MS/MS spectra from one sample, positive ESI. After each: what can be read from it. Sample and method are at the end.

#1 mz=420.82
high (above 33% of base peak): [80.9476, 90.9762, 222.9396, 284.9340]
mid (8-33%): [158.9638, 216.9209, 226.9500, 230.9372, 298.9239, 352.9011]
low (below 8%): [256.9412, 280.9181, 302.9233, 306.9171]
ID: Reads as inorganic or metal-containing ion. Estimated probability 0.65. Retention time: 0.6 min.

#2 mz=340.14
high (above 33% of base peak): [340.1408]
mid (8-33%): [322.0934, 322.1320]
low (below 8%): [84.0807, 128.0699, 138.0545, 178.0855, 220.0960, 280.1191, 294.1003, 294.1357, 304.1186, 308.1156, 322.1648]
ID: By mass alone: 138.0545 C7H8NO2+, 128.0699 C6H10NO2+, 84.0807 C5H10N+. Possible markers: 84.0807 (lysine or pipecolate immonium). Retention time: 0.7 min.

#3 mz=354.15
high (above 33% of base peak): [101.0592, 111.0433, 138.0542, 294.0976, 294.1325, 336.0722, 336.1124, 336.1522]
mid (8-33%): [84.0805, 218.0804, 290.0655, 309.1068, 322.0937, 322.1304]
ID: By mass alone: 138.0542 C7H8NO2+, 111.0433 C6H7O2+, 101.0592 C5H9O2+, 84.0805 C5H10N+. Possible markers: 84.0805 (lysine or pipecolate immonium). Retention time: 0.7 min.

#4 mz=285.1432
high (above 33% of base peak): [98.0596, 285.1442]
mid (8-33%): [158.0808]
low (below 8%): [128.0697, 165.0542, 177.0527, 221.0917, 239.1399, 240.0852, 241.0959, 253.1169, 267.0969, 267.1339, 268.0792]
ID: By mass alone: 158.0808 C7H12NO3+, 98.0596 C5H8NO+. Retention time: 0.7 min.

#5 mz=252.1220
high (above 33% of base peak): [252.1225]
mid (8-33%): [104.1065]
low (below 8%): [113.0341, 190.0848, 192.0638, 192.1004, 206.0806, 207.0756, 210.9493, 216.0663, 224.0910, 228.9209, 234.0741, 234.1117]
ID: By mass alone: 104.1065 C5H14NO+. Possible markers: 104.1065 (choline). Retention time: 0.7 min.

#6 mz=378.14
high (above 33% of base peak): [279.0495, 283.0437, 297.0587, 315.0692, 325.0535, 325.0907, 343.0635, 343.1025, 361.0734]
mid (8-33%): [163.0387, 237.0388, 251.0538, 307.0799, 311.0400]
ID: Not annotated. Retention time: 1.1 min.

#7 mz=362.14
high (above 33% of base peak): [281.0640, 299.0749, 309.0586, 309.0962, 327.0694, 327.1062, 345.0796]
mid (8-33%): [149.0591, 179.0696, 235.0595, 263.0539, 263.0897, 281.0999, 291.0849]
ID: No confident match or formula. Retention time: 1.1 min.

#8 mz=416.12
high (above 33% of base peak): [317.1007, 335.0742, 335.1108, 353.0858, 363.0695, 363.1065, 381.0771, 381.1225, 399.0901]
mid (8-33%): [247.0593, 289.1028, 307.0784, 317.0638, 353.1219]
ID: Reads as metal adduct ion. Estimated probability 0.80. Retention time: 1.9 min.

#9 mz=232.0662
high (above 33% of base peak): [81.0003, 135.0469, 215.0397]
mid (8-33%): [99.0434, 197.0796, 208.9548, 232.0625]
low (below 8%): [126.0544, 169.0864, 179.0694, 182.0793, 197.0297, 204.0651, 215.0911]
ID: Not annotated. Retention time: 2.3 min.

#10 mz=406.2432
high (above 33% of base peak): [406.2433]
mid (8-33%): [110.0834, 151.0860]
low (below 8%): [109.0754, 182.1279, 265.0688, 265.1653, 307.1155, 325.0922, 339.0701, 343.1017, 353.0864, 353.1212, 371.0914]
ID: By mass alone: 151.0860 C8H11N2O+, 109.0754 C6H9N2+. Retention time: 2.9 min.

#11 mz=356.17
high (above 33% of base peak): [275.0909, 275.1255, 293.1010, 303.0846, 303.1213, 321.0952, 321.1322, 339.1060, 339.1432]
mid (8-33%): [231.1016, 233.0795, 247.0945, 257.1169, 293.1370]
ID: Likely calcium adduct ion: CaC13H32O8+. Estimated probability 0.91. Retention time: 3.5 min.

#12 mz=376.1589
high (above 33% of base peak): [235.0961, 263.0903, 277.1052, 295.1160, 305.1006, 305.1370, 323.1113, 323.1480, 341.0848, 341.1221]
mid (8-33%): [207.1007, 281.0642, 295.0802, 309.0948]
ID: Unknown. Retention time: 3.6 min.

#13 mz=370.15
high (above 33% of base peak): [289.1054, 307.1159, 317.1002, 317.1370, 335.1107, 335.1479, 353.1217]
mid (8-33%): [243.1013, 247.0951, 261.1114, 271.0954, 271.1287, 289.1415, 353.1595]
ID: No confident match or formula. Retention time: 3.8 min.

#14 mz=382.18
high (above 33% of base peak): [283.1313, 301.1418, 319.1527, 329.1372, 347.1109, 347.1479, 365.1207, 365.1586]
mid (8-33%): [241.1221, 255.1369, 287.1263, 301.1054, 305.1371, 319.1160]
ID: Reads as metal adduct ion. Estimated probability 0.67. Retention time: 4.8 min.

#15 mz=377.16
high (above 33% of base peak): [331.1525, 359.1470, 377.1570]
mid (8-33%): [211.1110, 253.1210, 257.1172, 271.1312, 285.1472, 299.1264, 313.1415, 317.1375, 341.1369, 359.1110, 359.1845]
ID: Unknown. Retention time: 5.2 min.

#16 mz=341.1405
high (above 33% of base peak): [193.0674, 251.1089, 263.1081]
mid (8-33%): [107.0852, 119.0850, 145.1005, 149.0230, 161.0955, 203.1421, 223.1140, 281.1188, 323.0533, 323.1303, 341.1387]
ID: By mass alone: 145.1005 C11H13+, 119.0850 C9H11+, 107.0852 C8H11+. Retention time: 5.3 min.

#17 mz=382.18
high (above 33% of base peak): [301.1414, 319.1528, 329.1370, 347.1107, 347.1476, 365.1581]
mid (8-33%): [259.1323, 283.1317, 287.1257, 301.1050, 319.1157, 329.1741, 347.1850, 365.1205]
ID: Reads as metal adduct ion. Estimated probability 0.67. Retention time: 5.3 min.

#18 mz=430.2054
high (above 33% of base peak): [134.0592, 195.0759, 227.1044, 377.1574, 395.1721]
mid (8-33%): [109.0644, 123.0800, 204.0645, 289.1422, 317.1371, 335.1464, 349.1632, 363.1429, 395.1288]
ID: By mass alone: 134.0592 C8H8NO+, 123.0800 C8H11O+, 109.0644 C7H9O+. Retention time: 6.0 min.

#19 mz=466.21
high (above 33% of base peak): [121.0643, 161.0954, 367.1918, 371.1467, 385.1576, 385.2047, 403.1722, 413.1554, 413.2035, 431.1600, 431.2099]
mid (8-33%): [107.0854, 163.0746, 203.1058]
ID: By mass alone: 121.0643 C8H9O+, 107.0854 C8H11+. Retention time: 6.2 min.

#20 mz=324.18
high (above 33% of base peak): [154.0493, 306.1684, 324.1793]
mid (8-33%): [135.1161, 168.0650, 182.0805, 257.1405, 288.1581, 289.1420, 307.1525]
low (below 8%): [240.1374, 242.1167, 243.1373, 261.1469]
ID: By mass alone: 168.0650 C8H10NO3+, 154.0493 C7H8NO3+, 135.1161 C10H15+. Retention time: 6.3 min.

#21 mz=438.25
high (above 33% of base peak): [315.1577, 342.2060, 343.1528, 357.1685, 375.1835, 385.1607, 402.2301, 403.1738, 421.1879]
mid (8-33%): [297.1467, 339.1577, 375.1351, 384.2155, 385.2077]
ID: No annotation. Retention time: 6.3 min.

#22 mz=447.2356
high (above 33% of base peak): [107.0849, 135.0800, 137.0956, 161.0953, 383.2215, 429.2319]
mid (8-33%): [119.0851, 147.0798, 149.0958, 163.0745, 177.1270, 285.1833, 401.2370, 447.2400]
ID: By mass alone: 149.0958 C10H13O+, 137.0956 C9H13O+, 135.0800 C9H11O+, 119.0851 C9H11+, 107.0849 C8H11+. Retention time: 6.4 min.

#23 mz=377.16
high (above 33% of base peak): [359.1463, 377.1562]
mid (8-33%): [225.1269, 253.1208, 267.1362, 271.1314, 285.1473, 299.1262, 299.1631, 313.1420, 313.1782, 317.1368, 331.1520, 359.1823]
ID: Unassigned. Retention time: 6.4 min.

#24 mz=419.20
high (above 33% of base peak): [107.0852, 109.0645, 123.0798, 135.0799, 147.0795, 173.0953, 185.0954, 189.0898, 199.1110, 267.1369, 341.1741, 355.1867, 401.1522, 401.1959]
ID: By mass alone: 147.0795 C10H11O+, 135.0799 C9H11O+, 123.0798 C8H11O+, 109.0645 C7H9O+, 107.0852 C8H11+. Retention time: 6.5 min.

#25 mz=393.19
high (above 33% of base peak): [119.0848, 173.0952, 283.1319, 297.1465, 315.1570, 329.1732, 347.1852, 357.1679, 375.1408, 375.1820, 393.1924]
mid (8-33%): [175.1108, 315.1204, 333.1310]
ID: By mass alone: 119.0848 C9H11+. Retention time: 6.6 min.

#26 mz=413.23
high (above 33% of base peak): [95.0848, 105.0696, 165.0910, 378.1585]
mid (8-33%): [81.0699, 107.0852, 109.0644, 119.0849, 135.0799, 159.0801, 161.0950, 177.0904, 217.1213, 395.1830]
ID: By mass alone: 161.0950 C11H13O+, 135.0799 C9H11O+, 119.0849 C9H11+, 109.0644 C7H9O+, 107.0852 C8H11+, 105.0696 C8H9+, 95.0848 C7H11+, 81.0699 C6H9+. Retention time: 6.7 min.

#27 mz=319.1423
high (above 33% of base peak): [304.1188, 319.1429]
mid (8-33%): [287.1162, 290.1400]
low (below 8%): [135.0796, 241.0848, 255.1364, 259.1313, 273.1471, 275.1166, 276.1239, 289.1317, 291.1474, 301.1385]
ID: No annotation. Retention time: 6.9 min.

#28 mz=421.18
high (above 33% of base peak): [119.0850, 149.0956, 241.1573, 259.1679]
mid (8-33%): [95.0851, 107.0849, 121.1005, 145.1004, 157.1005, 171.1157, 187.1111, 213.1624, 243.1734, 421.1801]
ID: By mass alone: 171.1157 C13H15+, 157.1005 C12H13+, 149.0956 C10H13O+, 145.1004 C11H13+, 121.1005 C9H13+, 119.0850 C9H11+, 107.0849 C8H11+, 95.0851 C7H11+. Retention time: 6.9 min.

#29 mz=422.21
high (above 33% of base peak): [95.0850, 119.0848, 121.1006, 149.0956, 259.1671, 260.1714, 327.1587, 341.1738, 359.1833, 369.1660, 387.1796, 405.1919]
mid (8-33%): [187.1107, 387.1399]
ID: By mass alone: 149.0956 C10H13O+, 121.1006 C9H13+, 119.0848 C9H11+, 95.0850 C7H11+. Retention time: 6.9 min.

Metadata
Source given for the study: environmental samples
Acquired on: Q Exactive
Study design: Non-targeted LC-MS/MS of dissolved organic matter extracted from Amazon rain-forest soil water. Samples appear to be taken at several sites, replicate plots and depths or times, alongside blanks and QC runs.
Extract: solid phase extraction (PPL), methanol
Material: soil dissolved organic matter
Method: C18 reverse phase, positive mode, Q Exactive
Setting: Amazon rain-forest soil
Project: Soil DOM
Keywords: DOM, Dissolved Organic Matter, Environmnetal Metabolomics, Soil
